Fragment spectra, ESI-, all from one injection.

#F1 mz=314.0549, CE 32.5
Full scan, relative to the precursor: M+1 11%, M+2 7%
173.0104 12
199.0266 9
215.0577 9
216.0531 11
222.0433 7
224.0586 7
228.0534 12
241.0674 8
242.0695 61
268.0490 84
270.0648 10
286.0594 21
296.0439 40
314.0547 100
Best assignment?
Precursor loses H2O to 296.0439, CO to 286.0594, CH2O2 to 268.0490, C3H2O3 to 228.0534. Tentative formulas, best first: C11H13N3O6P- (score 0.60, explains 68%). Assuming C11H13N3O6P-: peaks explained: 296.0439 C11H11N3O5P-, 286.0594 C10H13N3O5P-, 270.0648 C10H13N3O4P-, 268.0490 C10H11N3O4P-, 242.0695 C9H13N3O3P-, 228.0534 C8H11N3O3P-, 216.0531 C7H11N3O3P-, 199.0266 C7H8N2O3P-. RT 0.2 min.

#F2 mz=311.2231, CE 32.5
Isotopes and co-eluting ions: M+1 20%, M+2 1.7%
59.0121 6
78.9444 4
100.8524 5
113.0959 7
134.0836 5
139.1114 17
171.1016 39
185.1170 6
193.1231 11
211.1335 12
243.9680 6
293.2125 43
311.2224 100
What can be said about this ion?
Ion C18H31O4-, likely [M-H]- of C18H32O4; structure open. This scan alone may not settle the call. Estimated probability 0.92. RT 0.8 min.
Peaks:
  311.2224 = C18H31O4- (precursor)
  293.2125 = C18H29O3- (H2O lost)
  211.1335 = C12H19O3-
  193.1231 = C12H17O2-
  171.1016 = C9H15O3-
Candidates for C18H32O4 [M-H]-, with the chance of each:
  CCCCCC1OC1CC1OC1CCCCCCCC(=O)O 0.16
  something else 0.84

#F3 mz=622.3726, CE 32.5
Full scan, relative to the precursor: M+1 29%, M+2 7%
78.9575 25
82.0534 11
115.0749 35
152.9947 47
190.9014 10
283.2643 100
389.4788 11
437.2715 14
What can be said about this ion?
Tentatively the lipid PE 23:1 (C28H54NO8P, [M+CH3COO]-). Another ion of the same compound would help confirm this. Estimated probability 0.51. RT 2.5 min.
Peaks:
  283.2643 = C18H35O2-
  152.9947 = C3H6O5P-

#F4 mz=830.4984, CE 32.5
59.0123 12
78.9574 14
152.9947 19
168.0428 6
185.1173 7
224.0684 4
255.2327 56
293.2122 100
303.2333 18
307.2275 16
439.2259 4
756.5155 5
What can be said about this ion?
Ion C46H73NO10P-, likely [M-H]- of C46H74NO10P; structure open. Likely class: Glycerophospholipids. Estimated probability 0.89. The spectrum may be mixed. RT 2.9 min.
Peaks:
  307.2275 = C19H31O3-
  303.2333 = C20H31O2-
  293.2122 = C18H29O3-
  255.2327 = C16H31O2-
  185.1173 = C10H17O3-
  168.0428 = C4H11NO4P-
  152.9947 = C3H6O5P-

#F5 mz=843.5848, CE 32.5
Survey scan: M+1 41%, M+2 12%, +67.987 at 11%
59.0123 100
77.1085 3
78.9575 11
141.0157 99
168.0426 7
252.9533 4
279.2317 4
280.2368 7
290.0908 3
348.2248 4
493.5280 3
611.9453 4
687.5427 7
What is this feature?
Ion formula probably C43H85N2NaO10P-. Another ion of the same compound would help confirm this. RT 3.1 min.

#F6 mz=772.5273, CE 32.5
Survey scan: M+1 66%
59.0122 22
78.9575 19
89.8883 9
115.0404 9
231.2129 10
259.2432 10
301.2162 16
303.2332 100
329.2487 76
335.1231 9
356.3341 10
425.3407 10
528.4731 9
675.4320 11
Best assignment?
Ion C45H75NO7P-, likely [M-H]- of C45H76NO7P; structure open. Likely class: Glycerophospholipids. This scan alone may not settle the call. Estimated probability 0.89. RT 3.2 min.
Peaks:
  329.2487 = C22H33O2-
  303.2332 = C20H31O2-
  301.2162 = C20H29O2-
  259.2432 = C19H31-
  115.0404 = C5H7O3-

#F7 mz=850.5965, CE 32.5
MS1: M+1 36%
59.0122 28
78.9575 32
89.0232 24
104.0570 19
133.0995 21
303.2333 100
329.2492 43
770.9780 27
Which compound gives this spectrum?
Tentatively the lipid PS O-42:5 (C48H86NO9P, [M-H]-). RT 3.3 min.

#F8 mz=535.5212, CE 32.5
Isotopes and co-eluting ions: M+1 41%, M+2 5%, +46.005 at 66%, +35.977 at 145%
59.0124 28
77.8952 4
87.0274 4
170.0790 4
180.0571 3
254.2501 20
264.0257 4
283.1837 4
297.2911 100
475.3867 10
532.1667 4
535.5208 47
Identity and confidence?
Ion formula probably C34H67N2O2-. Another ion of the same compound would help confirm this. Estimated probability 0.61. RT 3.4 min.
Peaks:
  535.5208 = C34H67N2O2- (precursor)
  297.2911 = C18H37N2O-

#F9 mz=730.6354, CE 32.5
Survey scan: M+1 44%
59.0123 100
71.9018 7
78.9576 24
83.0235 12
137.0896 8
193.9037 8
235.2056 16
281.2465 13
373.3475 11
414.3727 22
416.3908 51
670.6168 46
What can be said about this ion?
Ion formula probably C44H85NNaO5-. Another ion of the same compound would help confirm this. RT 3.5 min.

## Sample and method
Organism: Homo sapiens
Instrument: Thermo Q Exactive Orbitrap
Study design: Untargeted lipidomics of whole blood from patients with maple syrup urine disease (MSUD), MSUD patients after liver transplantation, and healthy controls. The study asks how blood lipid profiles differ between these groups.
Run details: extract: methanol; material: whole blood; method: reversed-phase C18, negative mode; clinical group: MSUD after liver transplant; disease state: Pool of MSUD with transplant
Project: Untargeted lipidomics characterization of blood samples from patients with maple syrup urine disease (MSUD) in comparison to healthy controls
